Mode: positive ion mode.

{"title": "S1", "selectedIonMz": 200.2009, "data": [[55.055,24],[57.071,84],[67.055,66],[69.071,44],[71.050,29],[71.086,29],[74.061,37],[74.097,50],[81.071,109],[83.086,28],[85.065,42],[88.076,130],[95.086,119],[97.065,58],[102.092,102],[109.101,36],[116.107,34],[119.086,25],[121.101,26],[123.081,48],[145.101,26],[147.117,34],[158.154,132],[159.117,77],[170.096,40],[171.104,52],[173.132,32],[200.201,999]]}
Ion C12H26NO+, likely [M+H]+ of C12H25NO; structure open. Confidence 0.78. RT 12.5 min.
Assigned peaks: m/z 200.201 precursor; m/z 158.154 C9H20NO+; m/z 116.107 C6H14NO+; m/z 109.101 C8H13+; m/z 102.092 C5H12NO+; m/z 97.065 C6H9O+; m/z 95.086 C7H11+; m/z 88.076 C4H10NO+; m/z 85.065 C5H9O+; m/z 83.086 C6H11+; m/z 81.071 C6H9+; m/z 74.097 C4H12N+; m/z 74.061 C3H8NO+; m/z 71.086 C5H11+; m/z 71.050 C4H7O+; m/z 69.071 C5H9+; m/z 67.055 C5H7+; m/z 57.071 C4H9+; m/z 55.055 C4H7+

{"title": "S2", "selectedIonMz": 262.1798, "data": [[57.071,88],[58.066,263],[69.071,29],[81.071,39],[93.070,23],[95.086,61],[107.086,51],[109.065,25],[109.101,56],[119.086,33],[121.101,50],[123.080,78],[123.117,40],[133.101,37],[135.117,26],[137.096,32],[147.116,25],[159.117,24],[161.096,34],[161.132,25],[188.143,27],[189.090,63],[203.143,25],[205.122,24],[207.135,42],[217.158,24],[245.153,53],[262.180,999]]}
Ion formula C16H24NO2+; adduct and structure open. A better scan would help confirm this. Confidence 0.97. RT 12.2 min.
Assigned peaks: m/z 262.180 precursor; m/z 245.153 C16H21O2+; m/z 205.122 C13H17O2+; m/z 203.143 C14H19O+; m/z 161.096 C11H13O+; m/z 159.117 C12H15+; m/z 147.116 C11H15+; m/z 137.096 C9H13O+; m/z 135.117 C10H15+; m/z 123.117 C9H15+; m/z 119.086 C9H11+; m/z 109.101 C8H13+; m/z 109.065 C7H9O+; m/z 107.086 C8H11+; m/z 95.086 C7H11+; m/z 93.070 C7H9+; m/z 81.071 C6H9+; m/z 69.071 C5H9+; m/z 58.066 C3H8N+; m/z 57.071 C4H9+

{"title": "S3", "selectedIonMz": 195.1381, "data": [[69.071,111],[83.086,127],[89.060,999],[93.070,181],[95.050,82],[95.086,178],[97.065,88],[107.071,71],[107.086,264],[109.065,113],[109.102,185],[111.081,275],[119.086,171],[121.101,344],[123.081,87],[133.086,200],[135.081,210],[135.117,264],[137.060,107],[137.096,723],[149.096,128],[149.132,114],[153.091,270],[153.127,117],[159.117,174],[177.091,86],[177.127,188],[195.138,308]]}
Ion C12H19O2+, likely [M+H]+ of C12H18O2; structure open. Confidence 0.81. RT 12.5 min.
Assigned peaks: m/z 195.138 precursor; m/z 177.127 C12H17O+; m/z 159.117 C12H15+; m/z 153.127 C10H17O+; m/z 153.091 C9H13O2+; m/z 149.132 C11H17+; m/z 149.096 C10H13O+; m/z 137.096 C9H13O+; m/z 137.060 C8H9O2+; m/z 135.117 C10H15+; m/z 135.081 C9H11O+; m/z 119.086 C9H11+; m/z 111.081 C7H11O+; m/z 109.102 C8H13+; m/z 109.065 C7H9O+; m/z 107.086 C8H11+; m/z 97.065 C6H9O+; m/z 95.086 C7H11+; m/z 95.050 C6H7O+; m/z 93.070 C7H9+; m/z 83.086 C6H11+; m/z 69.071 C5H9+

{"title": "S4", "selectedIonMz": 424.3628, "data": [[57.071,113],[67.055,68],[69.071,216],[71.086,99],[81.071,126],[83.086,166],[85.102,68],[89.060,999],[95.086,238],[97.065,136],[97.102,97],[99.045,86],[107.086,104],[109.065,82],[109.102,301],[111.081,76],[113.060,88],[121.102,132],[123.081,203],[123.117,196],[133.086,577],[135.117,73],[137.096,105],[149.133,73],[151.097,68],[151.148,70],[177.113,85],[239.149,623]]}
[M+NH4]+ of C22H46O6; probably Laureth-5, CCCCCCCCCCCCOCCOCCOCCOCCOCCO or a near isomer. Class: Organooxygen compounds. Confidence 0.72. RT 12.2 min.
Candidates for C22H46O6 [M+NH4]+, with the chance of each: Laureth-5, CCCCCCCCCCCCOCCOCCOCCOCCOCCO (18%); CCCCCCCCCCC(C)OCCOCCOCCOCCOCCO (8%); CCCCCCCCCC(CC)OCCOCCOCCOCCOCCO (5%); not listed (69%)
Assigned peaks: m/z 239.149 C10H23O6+; m/z 151.148 C11H19+; m/z 151.097 C6H15O4+; m/z 149.133 C11H17+; m/z 137.096 C9H13O+; m/z 135.117 C10H15+; m/z 123.117 C9H15+; m/z 113.060 C6H9O2+; m/z 111.081 C7H11O+; m/z 109.102 C8H13+; m/z 109.065 C7H9O+; m/z 107.086 C8H11+; m/z 99.045 C5H7O2+; m/z 97.102 C7H13+; m/z 97.065 C6H9O+; m/z 95.086 C7H11+; m/z 85.102 C6H13+; m/z 83.086 C6H11+; m/z 81.071 C6H9+; m/z 71.086 C5H11+; m/z 69.071 C5H9+; m/z 67.055 C5H7+; m/z 57.071 C4H9+

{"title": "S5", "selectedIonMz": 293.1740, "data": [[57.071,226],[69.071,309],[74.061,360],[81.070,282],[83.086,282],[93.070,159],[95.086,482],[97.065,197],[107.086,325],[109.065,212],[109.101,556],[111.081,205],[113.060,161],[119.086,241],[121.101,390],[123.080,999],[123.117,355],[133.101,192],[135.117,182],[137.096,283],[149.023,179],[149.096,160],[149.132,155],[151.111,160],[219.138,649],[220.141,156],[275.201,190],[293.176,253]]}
Ion C17H25O4+, likely [M+H]+ of C17H24O4; structure open. Confidence 0.87. RT 12.2 min.
Assigned peaks: m/z 293.176 precursor; m/z 219.138 C14H19O2+; m/z 151.111 C10H15O+; m/z 149.132 C11H17+; m/z 149.096 C10H13O+; m/z 149.023 C8H5O3+; m/z 137.096 C9H13O+; m/z 135.117 C10H15+; m/z 123.117 C9H15+; m/z 119.086 C9H11+; m/z 113.060 C6H9O2+; m/z 111.081 C7H11O+; m/z 109.101 C8H13+; m/z 109.065 C7H9O+; m/z 107.086 C8H11+; m/z 97.065 C6H9O+; m/z 95.086 C7H11+; m/z 93.070 C7H9+; m/z 83.086 C6H11+; m/z 81.070 C6H9+; m/z 69.071 C5H9+; m/z 57.071 C4H9+

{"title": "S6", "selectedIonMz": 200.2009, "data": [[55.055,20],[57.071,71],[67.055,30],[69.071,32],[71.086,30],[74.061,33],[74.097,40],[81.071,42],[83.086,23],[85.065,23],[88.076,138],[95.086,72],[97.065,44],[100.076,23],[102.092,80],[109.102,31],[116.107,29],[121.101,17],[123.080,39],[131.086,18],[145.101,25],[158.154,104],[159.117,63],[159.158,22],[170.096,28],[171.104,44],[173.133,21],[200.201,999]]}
Ion C12H26NO+, likely [M+H]+ of C12H25NO; structure open. Confidence 0.77. RT 12.2 min.
Assigned peaks: m/z 200.201 precursor; m/z 158.154 C9H20NO+; m/z 116.107 C6H14NO+; m/z 109.102 C8H13+; m/z 102.092 C5H12NO+; m/z 100.076 C5H10NO+; m/z 97.065 C6H9O+; m/z 95.086 C7H11+; m/z 88.076 C4H10NO+; m/z 85.065 C5H9O+; m/z 83.086 C6H11+; m/z 81.071 C6H9+; m/z 74.097 C4H12N+; m/z 74.061 C3H8NO+; m/z 71.086 C5H11+; m/z 69.071 C5H9+; m/z 67.055 C5H7+; m/z 57.071 C4H9+; m/z 55.055 C4H7+

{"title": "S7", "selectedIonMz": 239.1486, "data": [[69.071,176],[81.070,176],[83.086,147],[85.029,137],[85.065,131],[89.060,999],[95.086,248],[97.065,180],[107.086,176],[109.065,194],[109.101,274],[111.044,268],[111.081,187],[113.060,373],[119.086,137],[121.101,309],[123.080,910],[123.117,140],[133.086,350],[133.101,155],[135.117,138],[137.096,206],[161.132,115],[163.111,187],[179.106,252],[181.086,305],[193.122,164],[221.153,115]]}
[M+H]+ of C10H22O6; best candidate, uncertain: pentaethylene glycol, OCCOCCOCCOCCOCCO. Confidence 0.55. RT 12.2 min.
Candidates for C10H22O6 [M+H]+, with the chance of each: pentaethylene glycol, OCCOCCOCCOCCOCCO (55%); not listed (45%)
Assigned peaks: m/z 137.096 C9H13O+; m/z 123.117 C9H15+; m/z 119.086 C9H11+; m/z 113.060 C6H9O2+; m/z 111.081 C7H11O+; m/z 111.044 C6H7O2+; m/z 109.101 C8H13+; m/z 109.065 C7H9O+; m/z 107.086 C8H11+; m/z 97.065 C6H9O+; m/z 95.086 C7H11+; m/z 89.060 C4H9O2+; m/z 85.065 C5H9O+; m/z 85.029 C4H5O2+; m/z 83.086 C6H11+; m/z 81.070 C6H9+; m/z 69.071 C5H9+

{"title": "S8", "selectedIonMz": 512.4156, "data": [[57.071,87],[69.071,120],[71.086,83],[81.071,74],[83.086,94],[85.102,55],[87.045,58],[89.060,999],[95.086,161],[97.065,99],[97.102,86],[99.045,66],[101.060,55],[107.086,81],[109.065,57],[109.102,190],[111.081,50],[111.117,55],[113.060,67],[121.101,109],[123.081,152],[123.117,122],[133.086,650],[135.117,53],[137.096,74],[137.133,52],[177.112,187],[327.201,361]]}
Tentatively Dodecylheptaglycol, CCCCCCCCCCCCOCCOCCOCCOCCOCCOCCOCCO or a related isomer (C26H54O8, [M+NH4]+). Class: Organooxygen compounds. Confidence 0.64. RT 12.5 min.
Candidates for C26H54O8 [M+NH4]+, with the chance of each: Dodecylheptaglycol, CCCCCCCCCCCCOCCOCCOCCOCCOCCOCCOCCO (64%); CCCCCCCC(CCCC)OCCOCCOCCOCCOCCOCCOCCO (5%); not listed (31%)
Assigned peaks: m/z 327.201 C14H31O8+; m/z 177.112 C8H17O4+; m/z 137.133 C10H17+; m/z 137.096 C9H13O+; m/z 135.117 C10H15+; m/z 123.117 C9H15+; m/z 113.060 C6H9O2+; m/z 111.117 C8H15+; m/z 111.081 C7H11O+; m/z 109.102 C8H13+; m/z 109.065 C7H9O+; m/z 107.086 C8H11+; m/z 101.060 C5H9O2+; m/z 99.045 C5H7O2+; m/z 97.102 C7H13+; m/z 97.065 C6H9O+; m/z 95.086 C7H11+; m/z 89.060 C4H9O2+; m/z 87.045 C4H7O2+; m/z 85.102 C6H13+; m/z 83.086 C6H11+; m/z 81.071 C6H9+; m/z 71.086 C5H11+; m/z 69.071 C5H9+; m/z 57.071 C4H9+

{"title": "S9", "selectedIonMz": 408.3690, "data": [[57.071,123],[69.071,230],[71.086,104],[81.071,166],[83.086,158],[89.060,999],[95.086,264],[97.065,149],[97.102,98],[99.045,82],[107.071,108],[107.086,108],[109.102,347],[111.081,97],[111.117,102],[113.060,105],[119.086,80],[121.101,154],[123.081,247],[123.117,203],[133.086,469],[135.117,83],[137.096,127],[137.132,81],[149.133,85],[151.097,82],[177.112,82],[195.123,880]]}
Tentative composition C22H50NO5+. A better scan would help confirm this. Confidence 0.75. RT 12.3 min.
Candidates for C22H46O5 [M+NH4]+, with the chance of each: 2-[2-[2-(2-tetradecoxyethoxy)ethoxy]ethoxy]ethanol, CCCCCCCCCCCCCCOCCOCCOCCOCCO (15%); not listed (85%)
Assigned peaks: m/z 195.123 C8H19O5+; m/z 151.097 C6H15O4+; m/z 149.133 C11H17+; m/z 137.132 C10H17+; m/z 137.096 C9H13O+; m/z 135.117 C10H15+; m/z 123.117 C9H15+; m/z 119.086 C9H11+; m/z 113.060 C6H9O2+; m/z 111.117 C8H15+; m/z 111.081 C7H11O+; m/z 109.102 C8H13+; m/z 107.086 C8H11+; m/z 107.071 C4H11O3+; m/z 99.045 C5H7O2+; m/z 97.102 C7H13+; m/z 97.065 C6H9O+; m/z 95.086 C7H11+; m/z 83.086 C6H11+; m/z 81.071 C6H9+; m/z 71.086 C5H11+; m/z 69.071 C5H9+; m/z 57.071 C4H9+

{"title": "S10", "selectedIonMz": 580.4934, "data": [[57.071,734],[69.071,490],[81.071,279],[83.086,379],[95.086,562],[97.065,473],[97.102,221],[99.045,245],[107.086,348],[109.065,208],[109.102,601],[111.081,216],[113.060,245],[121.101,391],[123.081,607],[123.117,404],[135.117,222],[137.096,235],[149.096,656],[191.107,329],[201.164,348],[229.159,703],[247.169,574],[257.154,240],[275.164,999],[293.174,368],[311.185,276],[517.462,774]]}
Ion C35H66NO5+, likely [M+NH4]+ of C35H62O5; structure open. Confidence 0.87. RT 12.6 min.
Assigned peaks: m/z 517.462 C34H61O3+; m/z 311.185 C17H27O5+; m/z 293.174 C17H25O4+; m/z 275.164 C17H23O3+; m/z 257.154 C17H21O2+; m/z 247.169 C16H23O2+; m/z 229.159 C16H21O+; m/z 201.164 C15H21+; m/z 191.107 C12H15O2+; m/z 149.096 C10H13O+; m/z 137.096 C9H13O+; m/z 135.117 C10H15+; m/z 123.117 C9H15+; m/z 113.060 C6H9O2+; m/z 111.081 C7H11O+; m/z 109.102 C8H13+; m/z 109.065 C7H9O+; m/z 107.086 C8H11+; m/z 99.045 C5H7O2+; m/z 97.102 C7H13+; m/z 97.065 C6H9O+; m/z 95.086 C7H11+; m/z 83.086 C6H11+; m/z 81.071 C6H9+; m/z 69.071 C5H9+; m/z 57.071 C4H9+

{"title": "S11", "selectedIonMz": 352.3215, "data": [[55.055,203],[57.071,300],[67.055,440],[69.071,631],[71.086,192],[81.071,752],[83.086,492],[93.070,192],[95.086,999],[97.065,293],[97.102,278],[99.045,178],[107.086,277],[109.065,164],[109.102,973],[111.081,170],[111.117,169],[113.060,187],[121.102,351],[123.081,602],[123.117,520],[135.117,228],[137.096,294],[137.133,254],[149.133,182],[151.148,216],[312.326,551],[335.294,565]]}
Ion formula C22H42NO2+; adduct and structure open. A better scan would help confirm this. Confidence 0.96. RT 12.4 min.
Assigned peaks: m/z 335.294 C22H39O2+; m/z 151.148 C11H19+; m/z 149.133 C11H17+; m/z 137.133 C10H17+; m/z 137.096 C9H13O+; m/z 135.117 C10H15+; m/z 123.117 C9H15+; m/z 113.060 C6H9O2+; m/z 111.117 C8H15+; m/z 111.081 C7H11O+; m/z 109.102 C8H13+; m/z 109.065 C7H9O+; m/z 107.086 C8H11+; m/z 99.045 C5H7O2+; m/z 97.102 C7H13+; m/z 97.065 C6H9O+; m/z 95.086 C7H11+; m/z 93.070 C7H9+; m/z 83.086 C6H11+; m/z 81.071 C6H9+; m/z 71.086 C5H11+; m/z 69.071 C5H9+; m/z 67.055 C5H7+; m/z 57.071 C4H9+; m/z 55.055 C4H7+

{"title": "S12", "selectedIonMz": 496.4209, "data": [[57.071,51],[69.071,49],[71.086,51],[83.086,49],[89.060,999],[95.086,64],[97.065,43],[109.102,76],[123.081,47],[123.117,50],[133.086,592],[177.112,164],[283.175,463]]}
Tentative composition C26H58NO7+. Confidence 0.67. RT 12.5 min.
Candidates for C26H54O7 [M+NH4]+, with the chance of each: 3,6,9,12,15,18-Hexaoxadotriacontan-1-ol, CCCCCCCCCCCCCCOCCOCCOCCOCCOCCOCCO (41%); not listed (59%)
Assigned peaks: m/z 283.175 C12H27O7+; m/z 123.117 C9H15+; m/z 109.102 C8H13+; m/z 97.065 C6H9O+; m/z 95.086 C7H11+; m/z 83.086 C6H11+; m/z 71.086 C5H11+; m/z 69.071 C5H9+; m/z 57.071 C4H9+

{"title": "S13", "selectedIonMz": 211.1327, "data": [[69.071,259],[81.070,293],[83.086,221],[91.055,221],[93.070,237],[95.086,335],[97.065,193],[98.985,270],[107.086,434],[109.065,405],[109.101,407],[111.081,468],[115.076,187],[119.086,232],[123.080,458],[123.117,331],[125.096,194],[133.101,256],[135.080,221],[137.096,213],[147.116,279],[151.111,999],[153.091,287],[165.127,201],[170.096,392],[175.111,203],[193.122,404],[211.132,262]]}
Ion C12H19O3+, likely [M+H]+ of C12H18O3; structure open. Confidence 0.82. RT 12.2 min.
Assigned peaks: m/z 211.132 precursor; m/z 175.111 C12H15O+; m/z 165.127 C11H17O+; m/z 153.091 C9H13O2+; m/z 151.111 C10H15O+; m/z 147.116 C11H15+; m/z 137.096 C9H13O+; m/z 135.080 C9H11O+; m/z 125.096 C8H13O+; m/z 123.117 C9H15+; m/z 119.086 C9H11+; m/z 115.076 C6H11O2+; m/z 111.081 C7H11O+; m/z 109.101 C8H13+; m/z 109.065 C7H9O+; m/z 107.086 C8H11+; m/z 97.065 C6H9O+; m/z 95.086 C7H11+; m/z 93.070 C7H9+; m/z 91.055 C7H7+; m/z 83.086 C6H11+; m/z 81.070 C6H9+; m/z 69.071 C5H9+

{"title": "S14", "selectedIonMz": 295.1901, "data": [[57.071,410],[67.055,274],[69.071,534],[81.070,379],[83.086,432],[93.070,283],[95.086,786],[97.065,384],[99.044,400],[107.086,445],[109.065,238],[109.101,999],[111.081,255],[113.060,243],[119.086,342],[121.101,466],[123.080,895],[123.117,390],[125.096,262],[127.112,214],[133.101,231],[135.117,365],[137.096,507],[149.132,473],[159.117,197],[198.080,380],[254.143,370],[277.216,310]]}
Ion C17H27O4+, likely [M+H]+ of C17H26O4; structure open. Confidence 0.88. RT 12.2 min.
Assigned peaks: m/z 159.117 C12H15+; m/z 149.132 C11H17+; m/z 137.096 C9H13O+; m/z 135.117 C10H15+; m/z 127.112 C8H15O+; m/z 125.096 C8H13O+; m/z 123.117 C9H15+; m/z 119.086 C9H11+; m/z 113.060 C6H9O2+; m/z 111.081 C7H11O+; m/z 109.101 C8H13+; m/z 109.065 C7H9O+; m/z 107.086 C8H11+; m/z 99.044 C5H7O2+; m/z 97.065 C6H9O+; m/z 95.086 C7H11+; m/z 93.070 C7H9+; m/z 83.086 C6H11+; m/z 81.070 C6H9+; m/z 69.071 C5H9+; m/z 67.055 C5H7+; m/z 57.071 C4H9+

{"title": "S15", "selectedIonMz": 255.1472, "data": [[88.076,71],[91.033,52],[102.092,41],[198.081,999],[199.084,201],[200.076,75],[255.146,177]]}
[M+H]+ of C11H19N5S, probably Irgarol, CSc1nc(NC2CC2)nc(NC(C)(C)C)n1. What was isolated is the M+1 isotope of that ion. Confidence 0.79. RT 12.5 min.

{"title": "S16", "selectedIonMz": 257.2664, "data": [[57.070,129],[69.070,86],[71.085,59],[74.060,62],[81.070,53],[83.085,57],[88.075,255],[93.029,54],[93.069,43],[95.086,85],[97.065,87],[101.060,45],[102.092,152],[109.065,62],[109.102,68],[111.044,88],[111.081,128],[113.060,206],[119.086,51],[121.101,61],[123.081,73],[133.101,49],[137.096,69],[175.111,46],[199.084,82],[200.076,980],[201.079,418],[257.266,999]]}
Small ions: 57.070 C4H9+. RT 12.2 min.

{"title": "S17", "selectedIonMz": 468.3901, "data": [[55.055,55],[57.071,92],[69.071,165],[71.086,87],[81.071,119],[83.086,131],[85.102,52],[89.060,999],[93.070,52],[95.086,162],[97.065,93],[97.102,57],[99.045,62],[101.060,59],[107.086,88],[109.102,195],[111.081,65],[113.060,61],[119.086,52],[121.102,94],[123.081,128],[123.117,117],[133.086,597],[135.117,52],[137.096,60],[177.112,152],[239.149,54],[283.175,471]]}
Small ions: 135.117 C10H15+, 123.117 C9H15+, 119.086 C9H11+, 109.102 C8H13+, 107.086 C8H11+, 101.060 C5H9O2+, 99.045 C5H7O2+, 97.102 C7H13+, 97.065 C6H9O+, 95.086 C7H11+, 93.070 C7H9+, 89.060 C4H9O2+, 85.102 C6H13+, 83.086 C6H11+, 81.071 C6H9+, 71.086 C5H11+, 69.071 C5H9+, 57.071 C4H9+, 55.055 C4H7+. Often a marker: 89.060 (polyethylene glycol unit); isomers are possible. RT 12.5 min.

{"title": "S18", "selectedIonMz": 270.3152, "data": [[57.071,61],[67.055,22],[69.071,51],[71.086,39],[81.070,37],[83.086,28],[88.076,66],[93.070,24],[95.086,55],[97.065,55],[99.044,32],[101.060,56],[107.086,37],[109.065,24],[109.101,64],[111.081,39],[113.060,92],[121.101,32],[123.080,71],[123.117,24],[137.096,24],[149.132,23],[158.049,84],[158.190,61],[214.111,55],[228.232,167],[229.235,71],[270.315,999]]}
Ion formula C18H40N+; adduct and structure open. A better scan would help confirm this. RT 12.2 min.

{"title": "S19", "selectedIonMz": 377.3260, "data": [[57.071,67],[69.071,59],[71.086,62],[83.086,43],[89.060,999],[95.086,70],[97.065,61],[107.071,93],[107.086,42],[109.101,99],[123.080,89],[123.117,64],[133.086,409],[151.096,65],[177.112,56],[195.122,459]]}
Tentatively 2-[2-[2-(2-tridecoxyethoxy)ethoxy]ethoxy]ethanol, CCCCCCCCCCCCCOCCOCCOCCOCCO or a related isomer (C21H44O5, [M+H]+). Class: Organooxygen compounds. Confidence 0.59. RT 12.2 min.
Candidates for C21H44O5 [M+H]+, with the chance of each: 2-[2-[2-(2-tridecoxyethoxy)ethoxy]ethoxy]ethanol, CCCCCCCCCCCCCOCCOCCOCCOCCO (59%); not listed (41%)
Assigned peaks: m/z 151.096 C6H15O4+; m/z 123.117 C9H15+; m/z 109.101 C8H13+; m/z 107.086 C8H11+; m/z 107.071 C4H11O3+; m/z 97.065 C6H9O+; m/z 95.086 C7H11+; m/z 83.086 C6H11+; m/z 71.086 C5H11+; m/z 69.071 C5H9+; m/z 57.071 C4H9+

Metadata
Source given for the study: environmental samples
Preparation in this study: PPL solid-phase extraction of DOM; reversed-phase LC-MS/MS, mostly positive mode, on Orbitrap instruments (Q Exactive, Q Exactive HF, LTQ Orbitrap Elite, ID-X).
Method: laboratory 12
Extract: PPL solid-phase extraction
Material: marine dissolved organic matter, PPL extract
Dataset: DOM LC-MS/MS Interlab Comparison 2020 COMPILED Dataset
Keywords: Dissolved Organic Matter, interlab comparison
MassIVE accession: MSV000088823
